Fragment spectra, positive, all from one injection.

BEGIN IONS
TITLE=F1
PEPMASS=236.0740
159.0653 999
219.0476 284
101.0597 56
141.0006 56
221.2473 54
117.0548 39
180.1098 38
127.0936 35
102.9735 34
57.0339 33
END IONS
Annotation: Composition C12H14NO2S+; not identified further. Another ion of the same compound would help confirm this. Much of the strong signal is not assigned to this ion. RT 18.2 min.

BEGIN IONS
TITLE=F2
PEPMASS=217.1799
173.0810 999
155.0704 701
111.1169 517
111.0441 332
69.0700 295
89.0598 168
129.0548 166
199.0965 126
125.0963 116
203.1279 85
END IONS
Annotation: C12H25O3+; most likely C12H24O3 as [M+H]+. No structure assigned. RT 18.2 min.

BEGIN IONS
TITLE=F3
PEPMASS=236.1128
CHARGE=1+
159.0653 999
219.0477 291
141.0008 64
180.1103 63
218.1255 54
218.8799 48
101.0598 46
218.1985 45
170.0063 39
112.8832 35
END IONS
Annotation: Tentatively triacetin, CC(=O)OCC(COC(C)=O)OC(C)=O (C9H14O6, [M+NH4]+). (p = 0.55). RT 18.3 min.
Peak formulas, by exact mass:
101.0598: C5H9O2+
159.0653: C7H11O4+ (C2H7NO2 lost)
Chance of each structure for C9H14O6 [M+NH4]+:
triacetin, CC(=O)OCC(COC(C)=O)OC(C)=O, p=55%
1,1-diacetyloxypropan-2-yl acetate, CC(=O)OC(C)C(OC(C)=O)OC(C)=O, p=14%
other, p=31%

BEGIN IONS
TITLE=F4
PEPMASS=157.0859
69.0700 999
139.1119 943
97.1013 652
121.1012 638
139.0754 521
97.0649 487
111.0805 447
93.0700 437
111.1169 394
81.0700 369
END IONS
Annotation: C8H13O3+; most likely C8H12O3 as [M+H]+. No structure assigned. (p = 0.76). RT 18.3 min.
Peak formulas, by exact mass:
69.0700: C5H9+ (C3H4O3 lost)
81.0700: C6H9+ (C2H4O3 lost)
93.0700: C7H9+ (CH2O2 + H2O lost)
97.0649: C6H9O+ (C2H4O2 lost)
111.0805: C7H11O+ (CH2O2 lost)
139.0754: C8H11O2+ (H2O lost)

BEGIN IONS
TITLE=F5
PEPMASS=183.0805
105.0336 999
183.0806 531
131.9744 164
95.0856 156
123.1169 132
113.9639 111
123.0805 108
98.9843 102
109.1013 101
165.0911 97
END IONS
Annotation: Tentatively Benzophenone, O=C(c1ccccc1)c1ccccc1 or a related isomer (C13H10O, [M+H]+). (p = 0.50). RT 18.3 min.
Peak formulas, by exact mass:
105.0336: C7H5O+ (C6H6 lost)
183.0806: C13H11O+ precursor
Chance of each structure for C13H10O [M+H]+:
Benzophenone, O=C(c1ccccc1)c1ccccc1, p=34%
other, p=66%

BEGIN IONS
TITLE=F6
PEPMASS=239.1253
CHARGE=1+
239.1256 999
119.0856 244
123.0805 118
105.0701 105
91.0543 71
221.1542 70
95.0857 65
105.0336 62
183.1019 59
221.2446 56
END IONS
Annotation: Ion formula probably C11H20NaO4+. This scan alone may not settle the call. (p = 0.86). RT 18.3 min.
Peak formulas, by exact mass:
91.0543: C7H7+
95.0857: C7H11+
105.0336: C7H5O+
105.0701: C8H9+
119.0856: C9H11+
123.0805: C8H11O+
183.1019: C10H15O3+ (CH5NaO lost)
239.1256: C11H20NaO4+ precursor

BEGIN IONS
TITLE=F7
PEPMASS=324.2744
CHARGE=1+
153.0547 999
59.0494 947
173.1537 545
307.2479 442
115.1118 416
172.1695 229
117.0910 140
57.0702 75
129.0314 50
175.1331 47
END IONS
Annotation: Composition C16H38NO5+; not identified further. (p = 1.00). RT 18.3 min.
Peak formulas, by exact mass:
57.0702: C4H9+
59.0494: C3H7O+
115.1118: C7H15O+
117.0910: C6H13O2+
172.1695: C10H22NO+
173.1537: C10H21O2+
175.1331: C9H19O3+
307.2479: C16H35O5+ (NH3 lost)

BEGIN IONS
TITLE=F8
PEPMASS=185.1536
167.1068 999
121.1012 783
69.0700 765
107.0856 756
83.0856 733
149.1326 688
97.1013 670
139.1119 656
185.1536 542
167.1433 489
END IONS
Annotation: Composition C11H21O2+; not identified further. (p = 1.00). RT 18.3 min.
Peak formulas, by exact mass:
69.0700: C5H9+
83.0856: C6H11+
97.1013: C7H13+ (C4H8O2 lost)
107.0856: C8H11+ (C3H10O2 lost)
121.1012: C9H13+ (C2H8O2 lost)
139.1119: C9H15O+ (C2H6O lost)
149.1326: C11H17+ (2 H2O lost)
167.1433: C11H19O+ (H2O lost)
185.1536: C11H21O2+ precursor

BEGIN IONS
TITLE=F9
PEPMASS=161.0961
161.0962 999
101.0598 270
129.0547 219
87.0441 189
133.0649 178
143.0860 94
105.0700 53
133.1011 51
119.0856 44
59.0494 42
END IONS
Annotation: Composition C11H13O+; not identified further. RT 18.4 min.

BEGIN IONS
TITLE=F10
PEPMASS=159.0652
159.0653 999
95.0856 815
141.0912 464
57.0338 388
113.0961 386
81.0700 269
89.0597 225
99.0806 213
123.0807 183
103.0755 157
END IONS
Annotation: C7H11O4+; most likely C7H10O4 as [M+H]+. No structure assigned. (p = 0.84). RT 18.5 min.
Peak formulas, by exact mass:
57.0338: C3H5O+
81.0700: C6H9+ (CH2O4 lost)
89.0597: C4H9O2+ (C3H2O2 lost)
103.0755: C5H11O2+ (C2O2 lost)
159.0653: C7H11O4+ precursor

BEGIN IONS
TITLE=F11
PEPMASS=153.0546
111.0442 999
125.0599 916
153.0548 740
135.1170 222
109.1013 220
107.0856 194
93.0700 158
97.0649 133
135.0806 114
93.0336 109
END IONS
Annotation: C8H9O3+; most likely C8H8O3 as [M+H]+. No structure assigned. (p = 0.75). RT 18.5 min.
Peak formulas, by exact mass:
93.0336: C6H5O+ (C2H4O2 lost)
97.0649: C6H9O+ (C2O2 lost)
111.0442: C6H7O2+ (C2H2O lost)
125.0599: C7H9O2+ (CO lost)
153.0548: C8H9O3+ precursor

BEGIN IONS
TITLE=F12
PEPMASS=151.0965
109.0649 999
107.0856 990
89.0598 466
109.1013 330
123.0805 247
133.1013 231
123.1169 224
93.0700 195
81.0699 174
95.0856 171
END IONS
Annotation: C6H15O4+; most likely C6H14O4 as [M+H]+. No structure assigned. Much of the strong signal is not assigned to this ion. RT 18.5 min.

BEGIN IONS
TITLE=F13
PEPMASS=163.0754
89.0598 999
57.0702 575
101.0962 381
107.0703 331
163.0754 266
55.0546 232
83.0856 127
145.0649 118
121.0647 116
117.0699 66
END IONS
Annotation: Composition C10H11O2+; not identified further. RT 18.5 min.

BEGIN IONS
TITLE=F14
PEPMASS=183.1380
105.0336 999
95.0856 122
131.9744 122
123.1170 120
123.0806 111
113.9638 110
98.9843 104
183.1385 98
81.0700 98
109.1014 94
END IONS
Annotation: C11H19O2+; most likely C11H18O2 as [M+H]+. No structure assigned. Much of the strong signal is not assigned to this ion. RT 18.5 min.

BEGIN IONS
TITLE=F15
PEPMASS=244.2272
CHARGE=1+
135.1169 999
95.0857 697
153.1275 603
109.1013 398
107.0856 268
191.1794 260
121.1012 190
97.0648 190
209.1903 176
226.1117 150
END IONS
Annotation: Composition C14H30NO2+; not identified further. (p = 0.94). RT 18.6 min.
Peak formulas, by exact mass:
95.0857: C7H11+
97.0648: C6H9O+
107.0856: C8H11+
109.1013: C8H13+
121.1012: C9H13+
191.1794: C14H23+ (2 H2O + NH3 lost)
209.1903: C14H25O+ (H2O + NH3 lost)

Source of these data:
This injection: run type: pooled QC; method: laboratory 24
Study: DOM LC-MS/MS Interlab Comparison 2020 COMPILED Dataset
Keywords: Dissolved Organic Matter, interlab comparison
